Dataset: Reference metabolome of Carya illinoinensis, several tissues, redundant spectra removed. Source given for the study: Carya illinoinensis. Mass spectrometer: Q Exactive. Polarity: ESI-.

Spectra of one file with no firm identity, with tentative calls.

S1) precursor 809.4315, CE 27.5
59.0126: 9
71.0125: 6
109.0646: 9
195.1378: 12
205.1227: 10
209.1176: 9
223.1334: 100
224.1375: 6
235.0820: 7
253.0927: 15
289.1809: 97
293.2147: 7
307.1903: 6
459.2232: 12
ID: Best ion formula, uncertain: C42H65O15-.
Peaks:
205.1227 C13H17O2-
209.1176 C12H17O3-
223.1334 C13H19O3-
235.0820 C9H15O7-
253.0927 C9H17O8-
289.1809 C18H25O3-
459.2232 C22H35O10-

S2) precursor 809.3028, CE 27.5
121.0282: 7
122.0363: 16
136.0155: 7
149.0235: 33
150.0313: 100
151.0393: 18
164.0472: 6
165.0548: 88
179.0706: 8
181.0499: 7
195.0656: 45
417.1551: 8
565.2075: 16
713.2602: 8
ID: By mass alone: 150.0313 C6H4N3O2-, 122.0363 C5H4N3O-.

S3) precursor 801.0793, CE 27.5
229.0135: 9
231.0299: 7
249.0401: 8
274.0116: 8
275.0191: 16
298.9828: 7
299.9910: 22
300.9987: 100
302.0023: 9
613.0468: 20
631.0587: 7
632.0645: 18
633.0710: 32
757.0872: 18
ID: [M-H]- of C34H26O23; a weak lead is O=C(OC1OC2COC(=O)c3cc(Oc4c(C(=O)O)cc(O)c(O)c4O)c(O)c(O)c3-c3c(cc(O)c(O)c3O)C(=O)OC(C2O)C1O)c1cc(O)c(O)c(O)c1 or something close to it.
Peaks:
231.0299 C12H7O5-
249.0401 C12H9O6-
275.0191 C13H7O7-
613.0468 C27H17O17-
631.0587 C27H19O18-
632.0645 C27H20O18-•

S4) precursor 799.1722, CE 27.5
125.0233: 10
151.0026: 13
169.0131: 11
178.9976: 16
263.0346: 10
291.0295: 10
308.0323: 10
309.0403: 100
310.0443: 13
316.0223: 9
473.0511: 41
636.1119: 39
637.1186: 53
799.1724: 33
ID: Best ion formula, uncertain: C37H35O20-.
Peaks:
309.0403 C17H9O6-
473.0511 C25H13O10-
636.1119 C31H24O15-•
799.1724 precursor

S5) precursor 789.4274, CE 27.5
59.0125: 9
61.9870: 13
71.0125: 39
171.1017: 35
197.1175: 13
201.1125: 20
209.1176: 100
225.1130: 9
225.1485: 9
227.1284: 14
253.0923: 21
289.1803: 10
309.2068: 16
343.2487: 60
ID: Best ion formula, uncertain: C39H65O16-.
Peaks:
201.1125 C10H17O4-
209.1176 C12H17O3-
225.1130 C12H17O4-
227.1284 C12H19O4-
253.0923 C9H17O8-
289.1803 C18H25O3-
309.2068 C18H29O4-
343.2487 C19H35O5-

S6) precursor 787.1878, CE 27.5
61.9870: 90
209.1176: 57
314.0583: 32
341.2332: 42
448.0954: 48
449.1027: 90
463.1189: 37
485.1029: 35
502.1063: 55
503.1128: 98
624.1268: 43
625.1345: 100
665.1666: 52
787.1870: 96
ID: Neutral losses: C6H10O5 to 625.1345.

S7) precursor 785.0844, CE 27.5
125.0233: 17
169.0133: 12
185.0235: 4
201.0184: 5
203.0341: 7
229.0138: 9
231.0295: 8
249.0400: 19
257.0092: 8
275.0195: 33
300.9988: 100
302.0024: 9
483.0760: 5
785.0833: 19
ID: C34H25O22-; most likely C34H26O22 as [M-H]-. No structure assigned.
Possible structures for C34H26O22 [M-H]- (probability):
Tellimagrandin I, O=CC(OC(=O)c1cc(O)c(O)c(O)c1)C(OC(=O)c1cc(O)c(O)c(O)c1)C1OC(=O)c2cc(O)c(O)c(O)c2-c2c(cc(O)c(O)c2O)C(=O)OCC1O 0.09
O=C(OCC1OC(OC(=O)c2cc(O)c(O)c(O)c2)C(O)C2OC(=O)c3cc(O)c(O)c(O)c3-c3c(cc(O)c(O)c3O)C(=O)OC12)c1cc(O)c(O)c(O)c1 0.06
none of these 0.85
Peaks:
231.0295 C12H7O5-
249.0400 C12H9O6-
275.0195 C13H7O7-
785.0833 precursor

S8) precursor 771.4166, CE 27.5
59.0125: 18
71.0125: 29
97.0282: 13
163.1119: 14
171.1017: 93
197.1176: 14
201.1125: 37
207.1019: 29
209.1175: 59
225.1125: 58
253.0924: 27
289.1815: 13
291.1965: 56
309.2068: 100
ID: Best ion formula, uncertain: C39H63O15-.
Peaks:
197.1176 C11H17O3-
201.1125 C10H17O4-
225.1125 C12H17O4-
253.0924 C9H17O8-
289.1815 C18H25O3-
291.1965 C18H27O3-
309.2068 C18H29O4-

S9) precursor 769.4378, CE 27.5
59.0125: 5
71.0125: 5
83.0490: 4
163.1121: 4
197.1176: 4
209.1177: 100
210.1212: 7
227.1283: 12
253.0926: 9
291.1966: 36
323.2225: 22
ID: A weak lead: MGDG 31:5;O4, C40H66O14, [M-H]-.
Peaks:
163.1121 C11H15O-
197.1176 C11H17O3-
209.1177 C12H17O3-
227.1283 C12H19O4-
253.0926 C9H17O8-
291.1966 C18H27O3-
323.2225 C19H31O4-

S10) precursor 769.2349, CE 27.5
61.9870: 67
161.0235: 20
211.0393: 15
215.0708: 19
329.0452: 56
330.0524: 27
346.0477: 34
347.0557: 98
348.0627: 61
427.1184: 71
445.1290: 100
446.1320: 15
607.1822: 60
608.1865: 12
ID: Best ion formula, uncertain: C38H41O17-.
Peaks:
211.0393 C13H7O3-
215.0708 C13H11O3-
347.0557 C20H11O6-
427.1184 C26H19O6-
445.1290 C26H21O7-
607.1822 C32H31O12-

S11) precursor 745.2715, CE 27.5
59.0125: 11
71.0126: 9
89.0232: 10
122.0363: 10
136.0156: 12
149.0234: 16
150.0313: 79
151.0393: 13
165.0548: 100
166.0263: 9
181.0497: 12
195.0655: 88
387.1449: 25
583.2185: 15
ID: Neutral losses: C6H10O5 to 583.2185. By mass alone: 166.0263 C6H4N3O3-, 150.0313 C6H4N3O2-, 122.0363 C5H4N3O-.

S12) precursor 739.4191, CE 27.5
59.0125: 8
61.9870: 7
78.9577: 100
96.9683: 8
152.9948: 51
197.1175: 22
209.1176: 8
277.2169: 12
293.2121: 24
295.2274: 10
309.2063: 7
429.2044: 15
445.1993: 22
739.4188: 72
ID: Best ion formula, uncertain: C39H64O11P-.

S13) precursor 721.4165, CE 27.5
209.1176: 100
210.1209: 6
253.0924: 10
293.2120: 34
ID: Best ion formula, uncertain: C39H61O12-.
Peaks:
209.1176 C12H17O3-
253.0924 C9H17O8-
293.2120 C18H29O3-

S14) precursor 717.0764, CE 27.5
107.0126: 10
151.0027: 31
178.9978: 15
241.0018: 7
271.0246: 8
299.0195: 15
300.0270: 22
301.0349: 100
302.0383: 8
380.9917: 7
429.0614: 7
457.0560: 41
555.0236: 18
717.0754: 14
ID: C31H25O18S-; most likely C31H26O18S as [M-H]-. No structure assigned.
Peaks:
241.0018 C6H9O8S-
300.0270 C15H8O7-•
301.0349 C15H9O7-
380.9917 C15H9O10S-
429.0614 C24H13O8-
457.0560 C25H13O9-
555.0236 C25H15O13S-
717.0754 precursor

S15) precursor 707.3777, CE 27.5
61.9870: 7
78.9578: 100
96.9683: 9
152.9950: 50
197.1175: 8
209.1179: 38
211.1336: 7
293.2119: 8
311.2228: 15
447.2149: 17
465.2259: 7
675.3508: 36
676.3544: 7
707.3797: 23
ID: Composition C34H60O13P-; not identified further.
Peaks:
152.9950 C3H6O5P-
209.1179 C12H17O3-
211.1336 C12H19O3-
293.2119 C18H29O3-
311.2228 C18H31O4-
447.2149 C21H36O8P-
465.2259 C21H38O9P-
675.3508 C33H56O12P- loss of CH4O
707.3797 precursor

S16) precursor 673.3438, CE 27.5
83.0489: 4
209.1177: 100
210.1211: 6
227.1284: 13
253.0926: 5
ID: Probably MGDG 24:4;O4, C33H54O14, as [M-H]-.
Peaks:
209.1177 C12H17O3-
227.1284 C12H19O4-
253.0926 C9H17O8-

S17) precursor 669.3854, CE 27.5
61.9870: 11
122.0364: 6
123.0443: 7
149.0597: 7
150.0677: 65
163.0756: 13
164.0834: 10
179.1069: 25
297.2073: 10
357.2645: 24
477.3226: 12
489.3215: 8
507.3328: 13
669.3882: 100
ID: Neutral losses: C6H10O5 to 507.3328, C6H12O6 to 489.3215. By mass alone: 122.0364 C5H4N3O-.

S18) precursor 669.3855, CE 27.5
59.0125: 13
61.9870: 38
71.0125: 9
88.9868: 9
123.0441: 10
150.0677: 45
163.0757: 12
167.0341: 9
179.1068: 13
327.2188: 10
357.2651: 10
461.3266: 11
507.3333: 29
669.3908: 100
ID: Neutral losses: C6H10O5 to 507.3333.

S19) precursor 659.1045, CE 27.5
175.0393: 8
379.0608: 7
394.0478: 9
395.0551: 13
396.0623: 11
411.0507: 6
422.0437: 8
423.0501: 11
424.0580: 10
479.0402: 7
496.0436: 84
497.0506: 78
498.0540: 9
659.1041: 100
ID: Best ion formula, uncertain: C33H23O15-.
Peaks:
175.0393 C10H7O3-
659.1041 precursor

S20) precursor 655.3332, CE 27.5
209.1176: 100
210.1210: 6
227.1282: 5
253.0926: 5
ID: C33H51O13-; most likely C33H52O13 as [M-H]-. No structure assigned.
Peaks:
209.1176 C12H17O3-
227.1282 C12H19O4-
253.0926 C9H17O8-

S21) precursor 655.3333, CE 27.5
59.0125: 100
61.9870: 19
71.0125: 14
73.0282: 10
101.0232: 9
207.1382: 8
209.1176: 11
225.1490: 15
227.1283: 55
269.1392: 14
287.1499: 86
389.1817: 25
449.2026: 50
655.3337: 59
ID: Best ion formula, uncertain: C33H51O13-.
Peaks:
209.1176 C12H17O3-
225.1490 C13H21O3-
227.1283 C12H19O4-
269.1392 C14H21O5-
287.1499 C14H23O6-
389.1817 C18H29O9-
449.2026 C20H33O11-
655.3337 precursor

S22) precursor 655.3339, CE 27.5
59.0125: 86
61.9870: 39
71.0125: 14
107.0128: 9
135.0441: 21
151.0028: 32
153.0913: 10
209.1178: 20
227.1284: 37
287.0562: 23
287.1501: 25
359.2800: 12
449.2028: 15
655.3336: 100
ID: Best ion formula, uncertain: C33H51O13-.

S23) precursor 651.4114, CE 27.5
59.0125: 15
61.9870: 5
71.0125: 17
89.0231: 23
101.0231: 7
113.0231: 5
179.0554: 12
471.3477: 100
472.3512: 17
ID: Best ion formula, uncertain: C36H59O10-. The call may need more than this one scan.
Peaks:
179.0554 C6H11O6-
471.3477 C30H47O4-

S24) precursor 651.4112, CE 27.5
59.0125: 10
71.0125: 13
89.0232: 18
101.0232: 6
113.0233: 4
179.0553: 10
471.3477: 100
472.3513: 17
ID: Best ion formula, uncertain: C36H59O10-. The call may need more than this one scan.
Peaks:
471.3477 C30H47O4-

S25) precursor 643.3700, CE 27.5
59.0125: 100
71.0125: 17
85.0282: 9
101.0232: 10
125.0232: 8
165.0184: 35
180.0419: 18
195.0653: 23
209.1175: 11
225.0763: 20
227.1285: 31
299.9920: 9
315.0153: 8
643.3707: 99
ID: Ranked ion formulas (unconfirmed): C34H51N4O8-, score 0.08.

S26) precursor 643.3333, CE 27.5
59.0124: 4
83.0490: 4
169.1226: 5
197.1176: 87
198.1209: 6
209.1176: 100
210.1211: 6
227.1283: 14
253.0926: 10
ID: C32H51O13-; most likely C32H52O13 as [M-H]-. No structure assigned.
Peaks:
169.1226 C10H17O2-
197.1176 C11H17O3-
209.1176 C12H17O3-
227.1283 C12H19O4-
253.0926 C9H17O8-

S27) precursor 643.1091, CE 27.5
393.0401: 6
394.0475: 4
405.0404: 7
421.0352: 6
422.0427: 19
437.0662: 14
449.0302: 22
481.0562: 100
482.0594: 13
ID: [M-H]- of C33H24O14; a weak lead is O=c1ccc2ccc(Oc3cc4ccc(OC5OC(CO)C(O)C(O)C5O)c(-c5c(O)ccc6ccc(=O)oc56)c4oc3=O)cc2o1 or something close to it. Likely class: Coumarins and derivatives.

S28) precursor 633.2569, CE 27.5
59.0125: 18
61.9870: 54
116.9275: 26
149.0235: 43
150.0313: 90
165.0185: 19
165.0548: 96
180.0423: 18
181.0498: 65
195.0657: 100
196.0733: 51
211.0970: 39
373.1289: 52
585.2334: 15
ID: By mass alone: 150.0313 C6H4N3O2-.

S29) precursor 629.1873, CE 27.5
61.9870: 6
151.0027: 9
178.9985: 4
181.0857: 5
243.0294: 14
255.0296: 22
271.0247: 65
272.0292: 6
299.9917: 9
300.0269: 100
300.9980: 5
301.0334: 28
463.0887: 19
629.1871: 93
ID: [M-H]- of C31H34O14; a weak lead is Cypellogin A, CC(C)(O)C1CC=C(C(=O)OCC2OC(Oc3c(-c4ccc(O)c(O)c4)oc4cc(O)cc(O)c4c3=O)C(O)C(O)C2O)CC1 or something close to it.
Possible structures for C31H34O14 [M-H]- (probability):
Cypellogin A, CC(C)(O)C1CC=C(C(=O)OCC2OC(Oc3c(-c4ccc(O)c(O)c4)oc4cc(O)cc(O)c4c3=O)C(O)C(O)C2O)CC1 0.62
none of these 0.38
Peaks:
243.0294 C13H7O5-
300.0269 C15H8O7-•
463.0887 C21H19O12-
629.1871 precursor
